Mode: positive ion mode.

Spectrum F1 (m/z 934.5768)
101.060 ... 16 C5H9O2+
111.044 ... 100 C6H7O2+
115.076 ... 14 C6H11O2+
129.055 ... 70 C6H9O3+
143.071 ... 55 C7H11O3+
183.102 ... 16 C10H15O3+
201.113 ... 17 C10H17O4+
211.134 ... 59 C12H19O3+
215.128 ... 18 C11H19O4+
229.144 ... 52 C12H21O4+
Annotation?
Ion formula probably C47H84NO17+. Confidence 0.79. RT 5.3 min.

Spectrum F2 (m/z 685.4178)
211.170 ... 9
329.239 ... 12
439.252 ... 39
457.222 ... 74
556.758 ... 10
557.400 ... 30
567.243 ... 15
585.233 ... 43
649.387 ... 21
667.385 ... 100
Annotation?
Ion formula probably C36H61O12+. This scan alone may not settle the call. Some main peaks are unassigned, so the spectrum may be mixed. RT 6.0 min.

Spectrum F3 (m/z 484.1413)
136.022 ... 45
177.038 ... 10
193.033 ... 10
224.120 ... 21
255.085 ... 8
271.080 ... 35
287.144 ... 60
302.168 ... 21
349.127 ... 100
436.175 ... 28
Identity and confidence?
Ranked ion formulas (unconfirmed): C23H27NNaO7S+, score 0.51. The first would be C23H27NO7S as [M+Na]+. Assuming C23H27NNaO7S+: fragments: 436.175 C23H27NNaO6+, 136.022 C7H6NS+. RT 6.0 min.

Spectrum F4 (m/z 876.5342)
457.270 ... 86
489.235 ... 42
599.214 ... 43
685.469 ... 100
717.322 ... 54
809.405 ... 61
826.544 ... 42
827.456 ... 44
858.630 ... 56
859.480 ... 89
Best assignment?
Ion formula probably C44H78NO16+. This scan alone may not settle the call. Some main peaks are unassigned, so the spectrum may be mixed. RT 6.0 min.

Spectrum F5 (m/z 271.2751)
240.233 ... 100 C15H30NO+ loss of CH5N
254.249 ... 17 C16H32NO+ loss of NH3
271.275 ... 80 C16H35N2O+ precursor
What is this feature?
C16H35N2O+; most likely C16H34N2O as [M+H]+. No structure assigned. Confidence 0.99. RT 5.9 min.
Candidates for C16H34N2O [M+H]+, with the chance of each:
N-[3-(methylamino)propyl]dodecanamide, CCCCCCCCCCCC(=O)NCCCNC 0.30
N-(3-aminopropyl)-N-methyldodecanamide, CCCCCCCCCCCC(=O)N(C)CCCN 0.07
none of these 0.63

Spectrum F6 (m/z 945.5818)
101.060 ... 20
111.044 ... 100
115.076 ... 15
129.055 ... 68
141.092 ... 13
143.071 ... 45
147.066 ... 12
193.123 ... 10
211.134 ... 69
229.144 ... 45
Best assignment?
Small ions: 147.066 C6H11O4+, 143.071 C7H11O3+, 141.092 C8H13O2+, 129.055 C6H9O3+, 115.076 C6H11O2+, 111.044 C6H7O2+, 101.060 C5H9O2+. RT 5.9 min.

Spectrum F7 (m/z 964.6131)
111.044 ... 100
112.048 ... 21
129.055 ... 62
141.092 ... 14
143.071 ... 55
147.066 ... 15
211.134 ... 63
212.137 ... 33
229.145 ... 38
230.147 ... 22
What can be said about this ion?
Small ions: 147.066 C6H11O4+, 143.071 C7H11O3+, 141.092 C8H13O2+, 129.055 C6H9O3+, 111.044 C6H7O2+. RT 6.0 min.

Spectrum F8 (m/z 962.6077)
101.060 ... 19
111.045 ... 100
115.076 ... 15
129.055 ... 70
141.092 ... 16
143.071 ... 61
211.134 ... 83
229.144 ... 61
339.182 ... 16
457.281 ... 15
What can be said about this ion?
Small ions: 143.071 C7H11O3+, 141.092 C8H13O2+, 129.055 C6H9O3+, 115.076 C6H11O2+, 111.045 C6H7O2+, 101.060 C5H9O2+. RT 6.0 min.

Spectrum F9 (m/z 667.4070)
101.060 ... 12 C5H9O2+
111.045 ... 38 C6H7O2+
129.055 ... 36 C6H9O3+
147.118 ... 40 C11H15+
175.113 ... 49 C12H15O+
193.123 ... 100 C12H17O2+
211.134 ... 68 C12H19O3+
229.144 ... 17 C12H21O4+
421.261 ... 19 C24H37O6+
667.409 ... 21 C36H59O11+ precursor
Which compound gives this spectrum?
Ion formula probably C36H59O11+. Confidence 0.85. RT 6.2 min.

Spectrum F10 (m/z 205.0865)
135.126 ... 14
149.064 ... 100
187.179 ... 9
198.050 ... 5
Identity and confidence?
Ion formula probably C12H13O3+. Some main peaks are unassigned, so the spectrum may be mixed. RT 6.3 min.

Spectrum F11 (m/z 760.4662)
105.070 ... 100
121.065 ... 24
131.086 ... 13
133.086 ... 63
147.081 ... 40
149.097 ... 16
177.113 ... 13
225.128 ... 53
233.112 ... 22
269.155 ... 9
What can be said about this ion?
Small ions: 149.097 C10H13O+, 133.086 C6H13O3+, 131.086 C10H11+, 121.065 C8H9O+, 105.070 C8H9+. RT 5.5 min.

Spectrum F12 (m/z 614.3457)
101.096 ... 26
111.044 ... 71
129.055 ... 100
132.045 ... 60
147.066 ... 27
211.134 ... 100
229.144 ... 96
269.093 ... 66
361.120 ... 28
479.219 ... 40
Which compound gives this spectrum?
Ranked ion formulas (unconfirmed): C33H48N3O8+, score 0.77. The first would be C33H47N3O8 as [M+H]+. Assuming C33H48N3O8+: main product ions: 269.093 C15H13N2O3+, 229.144 C12H21O4+, 211.134 C12H19O3+, 147.066 C6H11O4+, 132.045 C8H6NO+, 129.055 C6H9O3+, 111.044 C6H7O2+, 101.096 C6H13O+. RT 5.3 min.

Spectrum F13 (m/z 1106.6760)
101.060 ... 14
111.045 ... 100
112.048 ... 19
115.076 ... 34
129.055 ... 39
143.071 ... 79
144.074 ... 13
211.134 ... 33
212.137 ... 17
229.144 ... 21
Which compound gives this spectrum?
Small ions: 143.071 C7H11O3+, 129.055 C6H9O3+, 115.076 C6H11O2+, 111.045 C6H7O2+, 101.060 C5H9O2+. RT 6.6 min.

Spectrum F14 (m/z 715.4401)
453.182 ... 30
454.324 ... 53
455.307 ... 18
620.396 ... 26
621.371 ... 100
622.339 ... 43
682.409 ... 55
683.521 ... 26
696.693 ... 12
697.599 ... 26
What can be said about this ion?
Ion formula probably C36H63N2O12+. This ion alone may not settle the call. RT 5.4 min.

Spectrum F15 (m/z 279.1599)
119.086 ... 2
128.972 ... 3
135.081 ... 4
149.024 ... 100 C8H5O3+
156.202 ... 2
197.235 ... 2
213.128 ... 5 C15H17O+ loss of CH6O3
259.193 ... 2
260.996 ... 3
268.982 ... 4
Best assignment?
C16H23O4+; most likely C16H22O4 as [M+H]+. No structure assigned. Likely class: Benzene and substituted derivatives. Confidence 0.89. RT 6.3 min.
Candidates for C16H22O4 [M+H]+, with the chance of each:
Dibutyl phthalate, CCCCOC(=O)c1ccccc1C(=O)OCCCC 0.23
Diisobutyl phthalate, CC(C)COC(=O)c1ccccc1C(=O)OCC(C)C 0.08
Octyl hydrogen phthalate, CCCCCCCCOC(=O)c1ccccc1C(=O)O 0.06
none of these 0.63

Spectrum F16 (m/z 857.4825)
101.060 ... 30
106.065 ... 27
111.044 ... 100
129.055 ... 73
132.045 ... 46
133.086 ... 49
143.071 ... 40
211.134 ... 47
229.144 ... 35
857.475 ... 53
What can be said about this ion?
Small ions: 143.071 C7H11O3+, 129.055 C6H9O3+, 111.044 C6H7O2+, 106.065 C7H8N+, 101.060 C5H9O2+. RT 5.2 min.

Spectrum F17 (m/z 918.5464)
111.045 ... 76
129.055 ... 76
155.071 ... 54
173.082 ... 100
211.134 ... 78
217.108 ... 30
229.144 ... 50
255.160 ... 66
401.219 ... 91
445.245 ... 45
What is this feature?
Small ions: 173.082 C8H13O4+, 155.071 C8H11O3+, 129.055 C6H9O3+, 111.045 C6H7O2+. RT 5.8 min.

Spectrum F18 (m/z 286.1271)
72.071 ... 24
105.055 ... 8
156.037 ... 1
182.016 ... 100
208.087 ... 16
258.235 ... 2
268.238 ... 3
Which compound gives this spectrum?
Composition C17H20NOS+; not identified further. This scan alone may not settle the call. Some main peaks are unassigned, so the spectrum may be mixed. RT 5.5 min.

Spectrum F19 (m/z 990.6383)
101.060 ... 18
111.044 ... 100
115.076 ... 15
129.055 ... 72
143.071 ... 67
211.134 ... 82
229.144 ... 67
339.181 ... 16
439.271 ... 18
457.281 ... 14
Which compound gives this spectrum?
Small ions: 143.071 C7H11O3+, 129.055 C6H9O3+, 115.076 C6H11O2+, 111.044 C6H7O2+, 101.060 C5H9O2+. RT 6.0 min.

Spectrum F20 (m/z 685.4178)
101.060 ... 28 C5H9O2+
111.045 ... 93 C6H7O2+
129.055 ... 100 C6H9O3+
141.092 ... 21 C8H13O2+
147.066 ... 20 C6H11O4+
193.123 ... 17 C12H17O2+
211.134 ... 96 C12H19O3+
229.145 ... 61 C12H21O4+
339.182 ... 14 C18H27O6+
439.271 ... 12 C24H39O7+
Best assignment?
Ion formula probably C36H61O12+. Confidence 0.77. RT 6.0 min.
Candidates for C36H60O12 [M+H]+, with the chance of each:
O=C1CCCCC(=O)OCCCCCCOC(=O)CCCCC(=O)OCCCCCCOC(=O)CCCCC(=O)OCCCCCCO1 (in silico) 0.13
none of these 0.87

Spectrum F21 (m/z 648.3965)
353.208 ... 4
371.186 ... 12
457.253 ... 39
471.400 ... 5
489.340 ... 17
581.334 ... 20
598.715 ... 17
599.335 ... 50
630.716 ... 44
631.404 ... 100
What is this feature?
Ion formula probably C32H58NO12+. This scan alone may not settle the call. Some main peaks are unassigned, so the spectrum may be mixed. RT 5.2 min.

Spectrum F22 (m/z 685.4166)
101.060 ... 28 C5H9O2+
111.045 ... 93 C6H7O2+
129.055 ... 100 C6H9O3+
141.092 ... 20 C8H13O2+
147.066 ... 20 C6H11O4+
193.123 ... 17 C12H17O2+
211.134 ... 100 C12H19O3+
229.144 ... 63 C12H21O4+
339.182 ... 15 C18H27O6+
439.270 ... 11 C24H39O7+
Identity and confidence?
Ion formula probably C36H61O12+. Confidence 0.77. RT 6.2 min.
Candidates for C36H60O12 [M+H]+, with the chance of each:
O=C1CCCCC(=O)OCCCCCCOC(=O)CCCCC(=O)OCCCCCCOC(=O)CCCCC(=O)OCCCCCCO1 (in silico) 0.13
none of these 0.87

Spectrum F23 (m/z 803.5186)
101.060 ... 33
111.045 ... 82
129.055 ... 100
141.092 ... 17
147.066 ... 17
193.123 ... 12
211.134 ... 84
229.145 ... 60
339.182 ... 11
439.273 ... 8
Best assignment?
Small ions: 147.066 C6H11O4+, 141.092 C8H13O2+, 129.055 C6H9O3+, 111.045 C6H7O2+, 101.060 C5H9O2+. RT 5.8 min.

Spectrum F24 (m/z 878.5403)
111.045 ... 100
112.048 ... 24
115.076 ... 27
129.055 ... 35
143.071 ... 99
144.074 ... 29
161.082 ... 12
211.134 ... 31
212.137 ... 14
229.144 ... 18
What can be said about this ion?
C44H78NO16+; most likely C44H74O16 as [M+NH4]+. No structure assigned. The selected precursor is its M+2 isotope peak. Confidence 0.80. RT 6.0 min.

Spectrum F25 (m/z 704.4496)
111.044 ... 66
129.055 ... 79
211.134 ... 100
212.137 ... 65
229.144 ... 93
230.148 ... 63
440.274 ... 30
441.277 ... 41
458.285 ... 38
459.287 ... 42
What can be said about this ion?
Ranked ion formulas (unconfirmed): C36H63N3NaO9+, score 0.09. Small ions: 129.055 C6H9O3+, 111.044 C6H7O2+. RT 6.1 min.

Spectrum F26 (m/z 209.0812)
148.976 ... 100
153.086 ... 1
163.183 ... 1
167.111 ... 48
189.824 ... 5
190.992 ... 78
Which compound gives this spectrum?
Ion formula probably C11H13O4+. Some main peaks are unassigned, so the spectrum may be mixed. RT 6.2 min.

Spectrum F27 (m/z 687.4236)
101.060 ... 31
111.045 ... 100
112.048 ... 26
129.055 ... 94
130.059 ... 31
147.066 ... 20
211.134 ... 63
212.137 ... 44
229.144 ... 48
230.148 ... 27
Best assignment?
Ion formula probably C36H61O12+. The selected precursor is its M+2 isotope peak. Confidence 0.57. RT 6.1 min.

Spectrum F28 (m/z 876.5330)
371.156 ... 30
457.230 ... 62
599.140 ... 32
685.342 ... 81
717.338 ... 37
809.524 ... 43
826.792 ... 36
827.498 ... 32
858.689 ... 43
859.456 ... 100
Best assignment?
Ion formula probably C44H78NO16+. This scan alone may not settle the call. Some main peaks are unassigned, so the spectrum may be mixed. RT 6.1 min.

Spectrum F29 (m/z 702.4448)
111.045 ... 61 C6H7O2+
129.055 ... 77 C6H9O3+
141.092 ... 16 C8H13O2+
147.066 ... 17 C6H11O4+
211.134 ... 100 C12H19O3+
229.144 ... 90 C12H21O4+
329.234 ... 16 C18H33O5+
339.182 ... 24 C18H27O6+
439.271 ... 27 C24H39O7+
457.281 ... 24 C24H41O8+
Annotation?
C36H64NO12+; most likely C36H60O12 as [M+NH4]+. No structure assigned. Confidence 0.77. RT 6.0 min.

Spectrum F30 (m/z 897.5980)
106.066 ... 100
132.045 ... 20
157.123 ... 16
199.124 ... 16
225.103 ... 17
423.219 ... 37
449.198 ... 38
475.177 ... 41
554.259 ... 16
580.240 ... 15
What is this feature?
Small ions: 157.123 C9H17O2+, 106.066 C7H8N+. RT 5.2 min.

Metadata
Sample origin: Homo sapiens
MS platform: LTQ Orbitrap Velos
Preparation in this study: Bligh-Dyer chloroform/methanol/water extraction with internal standards; reverse-phase CSH C18 LC-MS/MS on Velos Orbitrap, positive mode, 34 min gradient.
Strain: HEK293T-ACE2
Time: 24 h
Treatment: SARS-CoV-2 infection (USA-WA1/2020)
Material: cells
Data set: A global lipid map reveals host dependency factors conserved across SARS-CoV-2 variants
